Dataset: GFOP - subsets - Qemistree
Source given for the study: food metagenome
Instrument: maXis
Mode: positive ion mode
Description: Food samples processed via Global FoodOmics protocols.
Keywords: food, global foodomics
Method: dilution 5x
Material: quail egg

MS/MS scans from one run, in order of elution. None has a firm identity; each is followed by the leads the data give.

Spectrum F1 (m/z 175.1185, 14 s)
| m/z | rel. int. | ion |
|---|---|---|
| 175.1160 | 7 |  |
| 130.0981 | 23 |  |
| 116.0718 | 13 |  |
| 71.0684 | 4 |  |
| 71.0466 | 3 |  |
| 70.0651 | 100 | C4H8N+ loss of C2H7N3O2 |
| 60.0570 | 5 |  |
Result: Likely Arginine, NC(N)=NCCCC(N)C(=O)O (C6H14N4O2, [M+H]+). Likely class: Carboxylic acids and derivatives.
Ranked candidates for C6H14N4O2 [M+H]+: 85% Arginine, NC(N)=NCCCC(N)C(=O)O; 15% not listed

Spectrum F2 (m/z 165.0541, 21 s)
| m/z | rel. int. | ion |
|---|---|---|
| 147.0415 | 6 |  |
| 123.0428 | 40 | C7H7O2+ loss of C2H2O |
| 120.0571 | 8 |  |
| 119.0477 | 36 |  |
| 109.0647 | 5 | C7H9O+ loss of C2O2 |
| 105.0442 | 41 |  |
| 103.0539 | 8 | C8H7+ loss of CH2O3 |
| 96.0535 | 8 |  |
| 95.0489 | 100 | C6H7O+ loss of C3H2O2 |
| 94.0401 | 5 |  |
| 91.0543 | 33 | C7H7+ loss of C2H2O3 |
| 77.0380 | 17 | C6H5+ loss of C3H4O3 |
Result: Ion formula C9H9O3+; adduct and structure open. A better scan would help confirm this.

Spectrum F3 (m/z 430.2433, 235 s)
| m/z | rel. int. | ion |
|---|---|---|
| 430.2407 | 12 | C21H36NO8+ (precursor) |
| 242.1392 | 10 |  |
| 217.1268 | 5 |  |
| 216.1233 | 100 | C10H18NO4+ |
| 159.0648 | 13 | C7H11O4+ (piece *CCOC(=O)CCC(=O)OC) |
| 123.1152 | 6 |  |
| 115.0393 | 9 | C5H7O3+ (piece *C(=O)CCC(=O)OC) |
Result: Likely COC(=O)CCC(=O)OCCN1C(C)(C)CC(OC(=O)CCC(=O)OC)CC1(C)C (C21H35NO8, [M+H]+). Likely class: Carboxylic acids and derivatives.
Ranked candidates for C21H35NO8 [M+H]+: 77% COC(=O)CCC(=O)OCCN1C(C)(C)CC(OC(=O)CCC(=O)OC)CC1(C)C; 23% not listed

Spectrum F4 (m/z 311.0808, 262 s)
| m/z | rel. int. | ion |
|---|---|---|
| 311.0804 | 18 | C12H15N4O4S+ (precursor) |
| 245.1029 | 12 | C12H13N4O2+ loss of H2O2S |
| 230.0798 | 5 |  |
| 218.0224 | 8 | C6H8N3O4S+ (piece *S(=O)(=O)Nc1cc(OC)nc(OC)n1) |
| 173.0578 | 7 |  |
| 157.0792 | 7 |  |
| 156.0764 | 100 | C6H10N3O2+ (piece *Nc1cc(OC)nc(OC)n1) |
| 156.0109 | 39 | C6H6NO2S+ (piece *S(=O)(=O)c1ccc(N)cc1) |
| 155.0683 | 7 |  |
| 154.0610 | 11 | C6H8N3O2+ (piece *Nc1cc(OC)nc(OC)n1) |
| 141.0525 | 4 |  |
| 127.0501 | 4 |  |
| 108.0440 | 33 | C6H6NO+ |
| 92.0492 | 18 | C6H6N+ (piece *c1ccc(N)cc1) |
Result: Likely Sulfadimethoxine, COc1cc(NS(=O)(=O)c2ccc(N)cc2)nc(OC)n1 (C12H14N4O4S, [M+H]+). Likely class: Benzene and substituted derivatives.
Ranked candidates for C12H14N4O4S [M+H]+: 79% Sulfadimethoxine, COc1cc(NS(=O)(=O)c2ccc(N)cc2)nc(OC)n1; 9% sulphamoprine, COc1cc(OC)nc(NS(=O)(=O)c2ccc(N)cc2)n1; 5% Sulfadoxine, COc1ncnc(NS(=O)(=O)c2ccc(N)cc2)c1OC; 7% not listed

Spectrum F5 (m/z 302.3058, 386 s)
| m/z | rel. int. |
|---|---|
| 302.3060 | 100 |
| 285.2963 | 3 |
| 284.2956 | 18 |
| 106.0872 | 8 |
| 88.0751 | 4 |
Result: Ion formula C18H40NO2+; adduct and structure open. A better scan would help confirm this.

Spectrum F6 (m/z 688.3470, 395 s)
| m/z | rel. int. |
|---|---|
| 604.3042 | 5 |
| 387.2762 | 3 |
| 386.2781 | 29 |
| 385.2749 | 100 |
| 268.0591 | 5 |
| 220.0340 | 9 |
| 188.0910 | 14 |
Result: Tentative composition C33H55NO12P+.

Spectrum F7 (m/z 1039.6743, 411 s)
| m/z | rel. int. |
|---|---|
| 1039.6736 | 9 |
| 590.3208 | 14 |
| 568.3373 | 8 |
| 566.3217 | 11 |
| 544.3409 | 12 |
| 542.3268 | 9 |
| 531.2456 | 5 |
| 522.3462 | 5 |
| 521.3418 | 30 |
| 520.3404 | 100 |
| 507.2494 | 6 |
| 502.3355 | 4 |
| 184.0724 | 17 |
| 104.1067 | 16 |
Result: Tentative composition C52H101N2O14P2+. Some main peaks are unassigned, so the spectrum may be mixed.

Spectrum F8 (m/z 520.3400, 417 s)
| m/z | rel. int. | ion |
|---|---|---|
| 520.3392 | 20 | C26H51NO7P+ (precursor) |
| 502.3342 | 5 |  |
| 459.2518 | 8 |  |
| 313.2765 | 7 |  |
| 185.0751 | 3 |  |
| 184.0731 | 100 | C5H15NO4P+ |
| 146.9820 | 12 |  |
| 124.9993 | 4 | C2H6O4P+ |
| 104.1066 | 23 | C5H14NO+ |
| 86.0966 | 5 | C5H12N+ |
Result: A weak lead: LPC 18:2, C26H50NO7P, [M+H]+.

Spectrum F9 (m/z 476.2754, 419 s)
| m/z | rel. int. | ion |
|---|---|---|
| 476.2771 | 9 | C21H44NNaO7P+ (precursor) |
| 467.2091 | 16 |  |
| 450.2028 | 5 |  |
| 449.1989 | 20 |  |
| 434.2354 | 25 |  |
| 433.2324 | 100 | C19H39NaO7P+ loss of C2H5N |
| 415.2228 | 12 |  |
| 364.9696 | 8 |  |
| 314.2791 | 12 |  |
| 313.2737 | 47 | C19H37O3+ loss of C2H7NNaO4P |
| 308.9448 | 14 |  |
| 228.9781 | 6 |  |
| 195.0034 | 12 |  |
| 120.9661 | 7 |  |
Result: A weak lead: LPE 16:0, C21H44NO7P, [M+Na]+.

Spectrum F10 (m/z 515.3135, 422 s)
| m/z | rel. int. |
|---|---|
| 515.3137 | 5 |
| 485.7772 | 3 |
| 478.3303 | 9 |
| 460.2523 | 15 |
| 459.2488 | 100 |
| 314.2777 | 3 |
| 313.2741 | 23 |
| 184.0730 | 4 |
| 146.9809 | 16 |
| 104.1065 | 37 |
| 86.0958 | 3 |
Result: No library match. No confident formula. Precursor loses C4H8 to 459.2488. Small ions: 104.1065 C5H14NO+.

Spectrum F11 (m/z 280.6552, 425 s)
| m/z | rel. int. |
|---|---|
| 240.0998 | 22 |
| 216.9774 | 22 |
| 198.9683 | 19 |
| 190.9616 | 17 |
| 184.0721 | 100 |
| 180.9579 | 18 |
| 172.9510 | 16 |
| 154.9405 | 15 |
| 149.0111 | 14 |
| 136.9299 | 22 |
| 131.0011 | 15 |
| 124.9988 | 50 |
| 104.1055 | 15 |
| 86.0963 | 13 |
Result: Reads as inorganic or metal-containing ion. A better scan would help confirm this.

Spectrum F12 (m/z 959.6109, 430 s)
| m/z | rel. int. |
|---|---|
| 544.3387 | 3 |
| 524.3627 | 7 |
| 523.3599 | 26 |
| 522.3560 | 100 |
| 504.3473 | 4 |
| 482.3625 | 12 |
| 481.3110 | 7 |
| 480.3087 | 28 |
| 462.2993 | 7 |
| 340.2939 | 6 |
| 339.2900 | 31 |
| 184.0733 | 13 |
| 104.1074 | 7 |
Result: Tentative composition C46H93N2O14P2+. Some main peaks are unassigned, so the spectrum may be mixed.

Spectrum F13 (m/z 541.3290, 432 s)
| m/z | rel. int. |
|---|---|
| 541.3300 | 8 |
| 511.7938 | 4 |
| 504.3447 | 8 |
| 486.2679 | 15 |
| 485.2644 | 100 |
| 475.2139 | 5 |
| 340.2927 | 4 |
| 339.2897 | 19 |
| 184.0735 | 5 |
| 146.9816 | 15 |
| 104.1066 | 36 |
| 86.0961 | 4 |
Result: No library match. No confident formula. Precursor loses C4H8 to 485.2644. Small ions: 104.1066 C5H14NO+.

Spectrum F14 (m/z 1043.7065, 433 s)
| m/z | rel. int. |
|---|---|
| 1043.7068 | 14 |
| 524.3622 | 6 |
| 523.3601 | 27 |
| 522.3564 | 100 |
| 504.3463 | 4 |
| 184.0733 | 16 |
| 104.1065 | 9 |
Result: Ion formula C52H105N2O14P2+; adduct and structure open. Some main peaks are unassigned, so the spectrum may be mixed.

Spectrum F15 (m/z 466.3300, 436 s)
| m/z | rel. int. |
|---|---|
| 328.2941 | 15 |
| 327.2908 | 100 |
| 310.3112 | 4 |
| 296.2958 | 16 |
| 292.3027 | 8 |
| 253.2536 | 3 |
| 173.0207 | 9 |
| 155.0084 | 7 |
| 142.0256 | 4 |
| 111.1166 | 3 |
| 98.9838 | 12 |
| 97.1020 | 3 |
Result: Ion formula C23H49NO6P+; adduct and structure open. A better scan would help confirm this.

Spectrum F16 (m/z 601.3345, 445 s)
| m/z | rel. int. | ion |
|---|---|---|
| 342.3080 | 22 |  |
| 341.3054 | 100 | C21H41O3+ |
| 335.0741 | 3 |  |
| 173.0204 | 5 | C3H10O6P+ |
| 155.0106 | 13 | C3H8O5P+ |
| 98.9835 | 4 |  |
Result: Probably LPI 18:0, C27H53O12P, as [M+H]+.

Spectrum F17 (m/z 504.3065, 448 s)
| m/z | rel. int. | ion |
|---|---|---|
| 504.3051 | 8 | C23H48NNaO7P+ (precursor) |
| 495.2364 | 6 |  |
| 477.2292 | 7 |  |
| 462.2685 | 8 |  |
| 461.2654 | 32 |  |
| 343.3114 | 4 |  |
| 342.3091 | 24 |  |
| 341.3047 | 100 | C21H41O3+ loss of C2H7NNaO4P |
| 308.9448 | 5 |  |
| 285.2764 | 3 |  |
| 195.0029 | 4 |  |
| 164.0082 | 25 | C2H8NNaO4P+ |
| 120.9655 | 28 |  |
Result: Probably LPE 18:0, C23H48NO7P, as [M+Na]+. A better scan would help confirm this.

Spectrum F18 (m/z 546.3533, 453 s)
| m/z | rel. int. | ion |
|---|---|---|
| 546.3533 | 33 |  |
| 543.8474 | 5 |  |
| 543.3447 | 6 |  |
| 488.2835 | 21 |  |
| 487.2799 | 81 | C23H45NaO7P+ loss of C3H9N |
| 342.3102 | 22 |  |
| 341.3051 | 100 | C21H41O3+ |
| 285.2791 | 5 | C18H37O2+ |
| 240.0991 | 10 |  |
| 184.0714 | 6 |  |
| 164.9919 | 4 | C2H7NaO5P+ |
| 146.9811 | 96 | C2H5NaO4P+ |
| 104.1061 | 7 | C5H14NO+ |
| 86.0961 | 9 | C5H12N+ |
Result: Probably LPC 18:0, C26H54NO7P, as [M+Na]+.

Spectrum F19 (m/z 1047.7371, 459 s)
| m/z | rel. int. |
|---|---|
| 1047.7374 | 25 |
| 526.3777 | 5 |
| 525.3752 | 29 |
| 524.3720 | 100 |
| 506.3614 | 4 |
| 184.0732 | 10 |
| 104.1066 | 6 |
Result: Ion formula C52H109N2O14P2+; adduct and structure open. Some main peaks are unassigned, so the spectrum may be mixed.

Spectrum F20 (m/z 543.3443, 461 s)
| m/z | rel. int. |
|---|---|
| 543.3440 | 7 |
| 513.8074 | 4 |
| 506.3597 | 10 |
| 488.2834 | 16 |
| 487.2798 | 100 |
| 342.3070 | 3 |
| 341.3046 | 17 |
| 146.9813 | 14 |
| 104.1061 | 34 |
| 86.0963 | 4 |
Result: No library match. No confident formula. Precursor loses C4H8 to 487.2798. Small ions: 104.1061 C5H14NO+.

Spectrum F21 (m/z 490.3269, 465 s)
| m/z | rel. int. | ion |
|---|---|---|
| 490.3250 | 9 | C23H50NNaO6P+ (precursor) |
| 482.2610 | 4 |  |
| 481.2640 | 7 |  |
| 463.2495 | 11 |  |
| 449.2928 | 4 |  |
| 448.2868 | 27 |  |
| 447.2845 | 100 | C21H45NaO6P+ loss of C2H5N |
| 430.2733 | 3 |  |
| 429.2729 | 9 | C21H43NaO5P+ loss of C2H7NO |
| 367.3194 | 8 |  |
| 145.9968 | 6 | C2H6NNaO3P+ |
Result: Probably LPE O-18:0, C23H50NO6P, as [M+Na]+. Another ion of the same compound would help confirm this.

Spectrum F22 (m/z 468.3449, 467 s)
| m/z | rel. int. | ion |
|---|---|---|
| 466.3300 | 9 |  |
| 448.3194 | 5 |  |
| 425.3027 | 4 |  |
| 392.2921 | 5 | C20H43NO4P+ loss of C3H8O2 |
| 327.3271 | 5 |  |
| 313.3302 | 5 |  |
| 312.3256 | 22 | C20H42NO+ loss of C3H9O5P |
| 295.3191 | 22 |  |
| 294.3153 | 100 | C20H40N+ loss of C3H11O6P |
| 173.0205 | 4 | C3H10O6P+ |
| 155.0095 | 12 | C3H8O5P+ |
| 142.0257 | 5 | C2H9NO4P+ |
| 98.9835 | 17 | H4O4P+ |
Result: Probably LPE O-18:0, C23H50NO6P, as [M+H]+.

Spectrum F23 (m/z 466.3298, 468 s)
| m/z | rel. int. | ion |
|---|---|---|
| 466.3315 | 10 | C23H49NO6P+ (precursor) |
| 448.3160 | 5 | C23H47NO5P+ loss of H2O |
| 392.2942 | 7 |  |
| 313.3300 | 8 |  |
| 312.3279 | 23 |  |
| 295.3180 | 23 |  |
| 294.3157 | 100 | C20H40N+ loss of C3H9O6P |
| 155.0106 | 9 | C3H8O5P+ |
| 98.9839 | 6 | H4O4P+ |
Result: A weak lead: LPE O-18:1, C23H48NO6P, [M+H]+. Another ion of the same compound would help confirm this.

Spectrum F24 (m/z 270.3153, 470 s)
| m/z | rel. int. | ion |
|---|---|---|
| 270.3152 | 100 | C18H40N+ (precursor) |
| 136.9303 | 2 |  |
| 85.1009 | 12 | C6H13+ loss of C12H27N |
| 71.0842 | 7 |  |
Result: Ion formula C18H40N+; adduct and structure open. Likely class: Organonitrogen compounds. A better scan would help confirm this.

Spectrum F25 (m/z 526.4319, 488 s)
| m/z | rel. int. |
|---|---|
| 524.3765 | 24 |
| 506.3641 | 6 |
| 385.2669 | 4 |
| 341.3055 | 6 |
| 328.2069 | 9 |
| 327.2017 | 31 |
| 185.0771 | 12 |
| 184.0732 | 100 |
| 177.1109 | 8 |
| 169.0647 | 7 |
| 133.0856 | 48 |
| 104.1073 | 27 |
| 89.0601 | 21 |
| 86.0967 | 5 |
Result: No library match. No confident formula. Small ions: 133.0856 C6H13O3+, 104.1073 C5H14NO+, 89.0601 C4H9O2+.

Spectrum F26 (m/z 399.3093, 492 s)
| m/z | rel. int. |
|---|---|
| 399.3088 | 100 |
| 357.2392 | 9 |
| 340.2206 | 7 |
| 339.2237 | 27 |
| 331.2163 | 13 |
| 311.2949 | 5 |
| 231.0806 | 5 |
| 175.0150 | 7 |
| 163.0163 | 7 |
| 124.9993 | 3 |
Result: Tentative composition C23H43O5+. May be an in-source fragment.

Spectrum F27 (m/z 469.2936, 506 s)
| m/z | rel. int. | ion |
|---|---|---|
| 469.2908 | 100 | C27H42NaO5+ (precursor) |
| 369.3643 | 5 |  |
| 368.3498 | 14 |  |
| 344.2309 | 7 | C20H33NaO3+• |
| 343.2239 | 38 | C20H32NaO3+ loss of C7H10O2 |
| 311.2936 | 5 | C20H39O2+ loss of C7H3NaO3 |
| 140.0708 | 7 |  |
Result: Tentative composition C27H42NaO5+.

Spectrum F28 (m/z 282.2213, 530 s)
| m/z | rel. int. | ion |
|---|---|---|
| 282.2215 | 100 | C20H28N+ (precursor) |
| 211.1347 | 11 | C15H17N+• |
| 210.1279 | 12 | C15H16N+ loss of C5H12 |
| 169.0900 | 3 |  |
| 135.0953 | 6 |  |
| 134.0960 | 77 | C9H12N+ loss of C11H16 |
Result: Tentatively N-phenyl-4-(2,4,4-trimethylpentan-2-yl)aniline, CC(C)(C)CC(C)(C)c1ccc(Nc2ccccc2)cc1 (C20H27N, [M+H]+). Likely class: Benzene and substituted derivatives.
Ranked candidates for C20H27N [M+H]+: 58% N-phenyl-4-(2,4,4-trimethylpentan-2-yl)aniline, CC(C)(C)CC(C)(C)c1ccc(Nc2ccccc2)cc1; 10% DBDPA, CC(C)(C)c1ccc(Nc2ccc(C(C)(C)C)cc2)cc1; 6% 4-(2-methylheptan-2-yl)-N-phenylaniline, CCCCCC(C)(C)c1ccc(Nc2ccccc2)cc1; 26% not listed

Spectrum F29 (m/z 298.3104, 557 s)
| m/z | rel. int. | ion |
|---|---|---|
| 298.3102 | 100 | C19H40NO+ (precursor) |
| 257.2672 | 6 |  |
| 256.2630 | 27 | C16H34NO+ loss of C3H6 |
| 238.2523 | 4 | C16H32N+ loss of C3H8O |
| 116.1076 | 3 | C6H14NO+ loss of C13H26 |
| 102.0913 | 5 | C5H12NO+ loss of C14H28 |
Result: C19H40NO+; most likely C19H39NO as [M+H]+. No structure assigned. Likely class: Fatty Acyls.
Ranked candidates for C19H39NO [M+H]+: 15% Hexadecanoic acid propylamide, CCCCCCCCCCCCCCCC(=O)NCCC; 9% Palmitoylisopropylamide, CCCCCCCCCCCCCCCC(=O)NC(C)C; 76% not listed
